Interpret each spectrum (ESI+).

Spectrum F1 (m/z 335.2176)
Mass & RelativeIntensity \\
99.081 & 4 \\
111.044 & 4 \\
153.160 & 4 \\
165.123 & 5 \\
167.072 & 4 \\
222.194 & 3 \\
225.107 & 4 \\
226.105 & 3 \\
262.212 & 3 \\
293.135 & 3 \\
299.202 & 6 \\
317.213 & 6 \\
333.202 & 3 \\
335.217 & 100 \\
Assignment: Tentative composition C18H32NaO4+. This scan alone may not settle the call. RT 282 s.

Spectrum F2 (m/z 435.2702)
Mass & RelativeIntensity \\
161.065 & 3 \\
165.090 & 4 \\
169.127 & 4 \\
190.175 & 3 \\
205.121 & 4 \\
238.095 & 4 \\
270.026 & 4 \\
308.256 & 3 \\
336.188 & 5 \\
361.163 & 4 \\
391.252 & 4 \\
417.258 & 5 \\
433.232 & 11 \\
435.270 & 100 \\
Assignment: Precursor loses H2O to 417.258. RT 282 s.

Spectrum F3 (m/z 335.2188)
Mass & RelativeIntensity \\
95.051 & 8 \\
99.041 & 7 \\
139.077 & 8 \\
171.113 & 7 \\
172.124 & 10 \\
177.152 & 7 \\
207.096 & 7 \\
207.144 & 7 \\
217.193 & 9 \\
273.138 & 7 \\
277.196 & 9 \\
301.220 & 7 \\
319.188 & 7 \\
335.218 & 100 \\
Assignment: Tentative composition C20H31O4+. This scan alone may not settle the call. RT 284 s.

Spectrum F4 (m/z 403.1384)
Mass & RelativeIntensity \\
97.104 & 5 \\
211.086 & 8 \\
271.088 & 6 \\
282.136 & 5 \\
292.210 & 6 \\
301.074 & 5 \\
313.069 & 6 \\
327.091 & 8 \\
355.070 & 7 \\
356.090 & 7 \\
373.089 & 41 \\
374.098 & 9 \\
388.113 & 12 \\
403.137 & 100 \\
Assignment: C21H23O8+; most likely C21H22O8 as [M+H]+. No structure assigned. RT 284 s.

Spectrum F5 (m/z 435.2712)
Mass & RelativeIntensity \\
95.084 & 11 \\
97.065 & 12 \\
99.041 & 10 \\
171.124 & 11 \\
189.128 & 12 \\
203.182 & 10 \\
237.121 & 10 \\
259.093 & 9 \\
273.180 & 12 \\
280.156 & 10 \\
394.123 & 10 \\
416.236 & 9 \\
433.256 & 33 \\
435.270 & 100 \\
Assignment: Unassigned. RT 284 s.

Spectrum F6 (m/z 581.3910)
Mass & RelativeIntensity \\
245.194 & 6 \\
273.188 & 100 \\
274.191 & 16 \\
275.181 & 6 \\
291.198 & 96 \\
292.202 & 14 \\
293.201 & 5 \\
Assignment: Tentative composition C30H61O6S2+. RT 285 s.

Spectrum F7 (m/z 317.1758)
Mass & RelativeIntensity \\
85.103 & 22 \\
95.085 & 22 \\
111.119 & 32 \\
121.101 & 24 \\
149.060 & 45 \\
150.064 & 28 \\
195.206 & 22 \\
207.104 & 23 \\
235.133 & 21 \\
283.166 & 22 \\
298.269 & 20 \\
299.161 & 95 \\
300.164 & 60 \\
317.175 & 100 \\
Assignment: Tentative composition C19H25O4+. This scan alone may not settle the call. RT 285 s.

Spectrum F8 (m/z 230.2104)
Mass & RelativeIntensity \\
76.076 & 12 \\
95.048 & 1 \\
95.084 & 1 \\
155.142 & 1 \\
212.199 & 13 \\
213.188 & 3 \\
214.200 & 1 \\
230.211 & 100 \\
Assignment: Precursor loses H2O to 212.199. Tentatively N-(2-hydroxypropyl)decanamide, CCCCCCCCCC(=O)NCC(C)O (C13H27NO2, [M+H]+). Likely class: Fatty Acyls. RT 286 s.
Chance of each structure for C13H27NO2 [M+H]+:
N-(2-hydroxypropyl)decanamide, CCCCCCCCCC(=O)NCC(C)O 0.50
not listed 0.50

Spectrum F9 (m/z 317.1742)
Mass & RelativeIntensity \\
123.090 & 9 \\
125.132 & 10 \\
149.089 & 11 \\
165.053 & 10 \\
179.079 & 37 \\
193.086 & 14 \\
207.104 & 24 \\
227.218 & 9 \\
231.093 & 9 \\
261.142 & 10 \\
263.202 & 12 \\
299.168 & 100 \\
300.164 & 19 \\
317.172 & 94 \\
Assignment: Tentative composition C19H25O4+. This scan alone may not settle the call. RT 287 s.

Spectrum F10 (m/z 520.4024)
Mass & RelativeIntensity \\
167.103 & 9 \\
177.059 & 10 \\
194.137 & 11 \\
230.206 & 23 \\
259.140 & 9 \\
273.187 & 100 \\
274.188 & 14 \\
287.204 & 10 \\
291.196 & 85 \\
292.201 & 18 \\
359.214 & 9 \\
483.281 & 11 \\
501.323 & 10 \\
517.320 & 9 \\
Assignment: Candidate ion formulas, none certain: C28H58NO5S+, score 0.23. RT 287 s.

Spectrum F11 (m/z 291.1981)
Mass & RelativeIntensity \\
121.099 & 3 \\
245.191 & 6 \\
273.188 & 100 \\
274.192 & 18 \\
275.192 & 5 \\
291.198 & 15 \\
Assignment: Precursor loses H2O to 273.188. Candidate ion formulas, none certain: C15H31O3S+, score 0.68. The first would be C15H30O3S as [M+H]+. RT 288 s.

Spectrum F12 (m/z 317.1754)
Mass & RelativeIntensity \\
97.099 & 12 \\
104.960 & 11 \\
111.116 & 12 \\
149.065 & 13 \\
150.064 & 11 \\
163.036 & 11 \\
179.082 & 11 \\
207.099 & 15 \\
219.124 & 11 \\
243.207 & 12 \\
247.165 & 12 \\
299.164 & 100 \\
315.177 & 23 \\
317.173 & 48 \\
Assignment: Precursor loses H2O to 299.164. Tentative composition C19H25O4+. RT 288 s.

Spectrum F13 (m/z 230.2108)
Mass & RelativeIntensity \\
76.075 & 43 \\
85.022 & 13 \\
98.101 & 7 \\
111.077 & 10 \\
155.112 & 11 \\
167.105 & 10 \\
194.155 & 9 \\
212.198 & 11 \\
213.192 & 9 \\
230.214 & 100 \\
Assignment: Fragments with one fitting formula: 76.075 C3H10NO+. Candidate ion formulas, none certain: C13H28NO2+, score 0.19. RT 289 s.

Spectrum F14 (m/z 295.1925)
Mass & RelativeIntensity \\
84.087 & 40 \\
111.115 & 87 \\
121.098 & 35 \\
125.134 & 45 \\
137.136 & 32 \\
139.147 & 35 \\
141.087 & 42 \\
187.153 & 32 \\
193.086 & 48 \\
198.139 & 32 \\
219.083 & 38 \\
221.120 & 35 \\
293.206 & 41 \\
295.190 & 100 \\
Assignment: Fragments with one fitting formula: 139.147 C10H19+. RT 289 s.

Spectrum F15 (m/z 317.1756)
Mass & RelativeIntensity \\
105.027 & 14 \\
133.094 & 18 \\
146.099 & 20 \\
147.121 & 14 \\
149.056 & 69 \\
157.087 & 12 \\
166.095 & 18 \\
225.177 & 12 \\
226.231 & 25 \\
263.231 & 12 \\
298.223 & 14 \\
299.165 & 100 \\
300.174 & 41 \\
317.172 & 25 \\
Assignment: Precursor loses H2O to 299.165. Tentative composition C19H25O4+. This scan alone may not settle the call. Much of the strong signal is not assigned to this ion. RT 289 s.

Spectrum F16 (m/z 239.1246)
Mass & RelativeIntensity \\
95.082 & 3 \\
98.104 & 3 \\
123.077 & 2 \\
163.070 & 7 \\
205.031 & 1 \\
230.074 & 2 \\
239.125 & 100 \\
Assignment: Ion formula C11H20NaO4+; adduct and structure open. This scan alone may not settle the call. RT 292 s.

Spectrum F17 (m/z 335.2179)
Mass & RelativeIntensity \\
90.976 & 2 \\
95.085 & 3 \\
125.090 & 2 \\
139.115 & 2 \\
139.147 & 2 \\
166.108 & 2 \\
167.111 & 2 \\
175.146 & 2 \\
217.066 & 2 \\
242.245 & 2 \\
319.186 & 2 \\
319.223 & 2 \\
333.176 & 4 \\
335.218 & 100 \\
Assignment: Fragments with one fitting formula: 139.147 C10H19+, 95.085 C7H11+. RT 292 s.

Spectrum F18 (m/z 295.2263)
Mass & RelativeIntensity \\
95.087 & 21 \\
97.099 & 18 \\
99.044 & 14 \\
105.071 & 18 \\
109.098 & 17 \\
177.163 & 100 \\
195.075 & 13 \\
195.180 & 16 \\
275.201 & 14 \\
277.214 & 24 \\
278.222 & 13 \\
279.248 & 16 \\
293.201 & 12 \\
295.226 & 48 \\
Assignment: Ion formula C18H31O3+; adduct and structure open. RT 292 s.

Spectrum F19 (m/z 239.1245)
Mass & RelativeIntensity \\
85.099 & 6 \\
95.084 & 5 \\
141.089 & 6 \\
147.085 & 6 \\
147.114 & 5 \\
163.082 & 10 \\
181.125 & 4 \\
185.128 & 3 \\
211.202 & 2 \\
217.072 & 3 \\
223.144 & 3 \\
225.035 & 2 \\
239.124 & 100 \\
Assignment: Tentative composition C11H20NaO4+. This scan alone may not settle the call. RT 293 s.

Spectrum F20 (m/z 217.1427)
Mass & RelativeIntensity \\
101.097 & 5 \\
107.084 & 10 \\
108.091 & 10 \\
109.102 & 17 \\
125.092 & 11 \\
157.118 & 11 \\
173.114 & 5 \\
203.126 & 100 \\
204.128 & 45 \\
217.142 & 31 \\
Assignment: C11H21O4+; most likely C11H20O4 as [M+H]+. No structure assigned. This scan alone may not settle the call. RT 293 s.
Chance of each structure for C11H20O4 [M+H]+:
Dimethyl azelate, COC(=O)CCCCCCCC(=O)OC 0.24
10-Methoxy-10-oxodecanoic acid, COC(=O)CCCCCCCCC(=O)O 0.05
Undecanedioic acid, O=C(O)CCCCCCCCCC(=O)O 0.04
not listed 0.67

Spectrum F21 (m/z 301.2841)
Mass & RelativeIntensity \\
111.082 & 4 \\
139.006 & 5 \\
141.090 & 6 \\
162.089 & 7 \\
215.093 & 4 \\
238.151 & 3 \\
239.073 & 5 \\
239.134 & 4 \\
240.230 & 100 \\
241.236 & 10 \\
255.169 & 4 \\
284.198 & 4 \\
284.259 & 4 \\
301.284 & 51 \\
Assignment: C17H37N2O2+; most likely C17H36N2O2 as [M+H]+. No structure assigned. RT 294 s.
Chance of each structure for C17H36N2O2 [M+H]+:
lauramidopropyl dimethylamine oxide, CCCCCCCCCCCC(=O)NCCC[N+](C)(C)[O-] 0.35
N-[3-(2-hydroxyethylamino)propyl]dodecanamide, CCCCCCCCCCCC(=O)NCCCNCCO 0.07
N-[2-(2-hydroxyethylamino)ethyl]tridecanamide, CCCCCCCCCCCCC(=O)NCCNCCO 0.04
not listed 0.54

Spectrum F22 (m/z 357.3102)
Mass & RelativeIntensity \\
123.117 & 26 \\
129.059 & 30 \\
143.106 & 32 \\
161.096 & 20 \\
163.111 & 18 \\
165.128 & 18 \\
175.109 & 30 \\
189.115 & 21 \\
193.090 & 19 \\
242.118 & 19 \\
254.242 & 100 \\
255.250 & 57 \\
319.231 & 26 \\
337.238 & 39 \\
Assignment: Tentative composition C20H41N2O3+. This scan alone may not settle the call. RT 294 s.

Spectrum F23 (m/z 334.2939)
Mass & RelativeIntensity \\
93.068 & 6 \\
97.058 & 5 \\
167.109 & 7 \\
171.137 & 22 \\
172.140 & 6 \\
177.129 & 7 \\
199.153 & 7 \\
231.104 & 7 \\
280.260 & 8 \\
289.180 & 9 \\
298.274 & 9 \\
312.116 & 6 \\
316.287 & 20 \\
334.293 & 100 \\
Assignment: Precursor loses 2 H2O to 298.274. Tentative composition C18H40NO4+. RT 297 s.

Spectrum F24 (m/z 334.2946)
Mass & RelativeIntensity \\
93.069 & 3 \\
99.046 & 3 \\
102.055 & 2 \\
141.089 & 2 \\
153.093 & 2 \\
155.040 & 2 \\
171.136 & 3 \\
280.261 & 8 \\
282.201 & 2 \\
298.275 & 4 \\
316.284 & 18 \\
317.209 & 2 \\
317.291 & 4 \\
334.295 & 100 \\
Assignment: Precursor loses H2O to 316.284, 2 H2O to 298.275. Tentative composition C18H40NO4+. RT 298 s.

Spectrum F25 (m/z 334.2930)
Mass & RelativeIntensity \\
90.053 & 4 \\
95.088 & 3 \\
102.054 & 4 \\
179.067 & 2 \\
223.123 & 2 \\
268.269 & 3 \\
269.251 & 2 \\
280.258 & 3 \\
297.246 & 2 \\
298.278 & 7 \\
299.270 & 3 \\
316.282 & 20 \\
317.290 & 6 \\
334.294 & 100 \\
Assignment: Precursor loses H2O to 316.282. Ion formula C18H40NO4+; adduct and structure open. This scan alone may not settle the call. RT 299 s.

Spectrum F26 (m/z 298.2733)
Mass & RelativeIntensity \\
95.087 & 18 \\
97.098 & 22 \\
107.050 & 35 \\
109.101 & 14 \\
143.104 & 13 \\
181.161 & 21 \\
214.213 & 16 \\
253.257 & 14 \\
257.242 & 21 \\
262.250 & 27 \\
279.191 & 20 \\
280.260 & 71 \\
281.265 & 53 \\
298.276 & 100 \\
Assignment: Ion formula C18H36NO2+; adduct and structure open. RT 301 s.

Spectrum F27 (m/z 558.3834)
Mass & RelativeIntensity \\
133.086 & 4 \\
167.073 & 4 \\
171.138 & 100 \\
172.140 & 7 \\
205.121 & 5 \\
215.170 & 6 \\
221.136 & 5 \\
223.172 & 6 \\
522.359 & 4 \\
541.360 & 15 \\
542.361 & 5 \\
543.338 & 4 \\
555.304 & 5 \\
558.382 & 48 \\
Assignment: Precursor loses NH3 to 541.360. Tentatively CCCCCCCC(=O)OCCOCCOCCOCCOCCOCCOCCOCCOCCO (C26H52O11, [M+NH4]+). This scan alone may not settle the call. RT 301 s.
Chance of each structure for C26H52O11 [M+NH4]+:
CCCCCCCC(=O)OCCOCCOCCOCCOCCOCCOCCOCCOCCO 0.69
CCCCC(CC)C(=O)OCCOCCOCCOCCOCCOCCOCCOCCOCCO 0.05
not listed 0.26

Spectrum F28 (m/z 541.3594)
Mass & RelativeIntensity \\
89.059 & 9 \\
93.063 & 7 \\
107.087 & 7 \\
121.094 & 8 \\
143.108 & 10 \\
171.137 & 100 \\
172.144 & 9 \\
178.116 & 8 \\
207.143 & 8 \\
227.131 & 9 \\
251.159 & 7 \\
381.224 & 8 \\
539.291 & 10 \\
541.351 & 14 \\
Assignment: C26H53O11+; most likely C26H52O11 as [M+H]+. No structure assigned. This scan alone may not settle the call. RT 302 s.
Chance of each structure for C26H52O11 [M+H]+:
CCCCCCCC(=O)OCCOCCOCCOCCOCCOCCOCCOCCOCCO 0.42
CCCCC(CC)C(=O)OCCOCCOCCOCCOCCOCCOCCOCCOCCO 0.11
not listed 0.47

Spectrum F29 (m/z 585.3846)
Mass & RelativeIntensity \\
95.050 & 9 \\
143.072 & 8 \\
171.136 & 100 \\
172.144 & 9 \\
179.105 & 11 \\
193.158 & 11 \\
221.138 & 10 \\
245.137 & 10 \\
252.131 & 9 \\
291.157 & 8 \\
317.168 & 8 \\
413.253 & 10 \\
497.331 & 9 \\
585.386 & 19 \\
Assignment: Tentative composition C28H57O12+. Much of the strong signal is not assigned to this ion. RT 304 s.

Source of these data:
Organism: Homo sapiens
Mass spectrometer: maXis
Preparation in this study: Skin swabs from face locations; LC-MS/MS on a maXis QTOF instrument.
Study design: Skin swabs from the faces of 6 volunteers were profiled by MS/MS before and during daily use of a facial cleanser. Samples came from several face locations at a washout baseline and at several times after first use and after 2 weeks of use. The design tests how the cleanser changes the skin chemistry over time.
Sample: time: day 1, 4 hours after first use; treatment: Colgate facial cleanser; material: facial skin swab
Dataset: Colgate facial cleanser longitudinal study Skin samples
Tags: Facial cleanser, skin, temporal
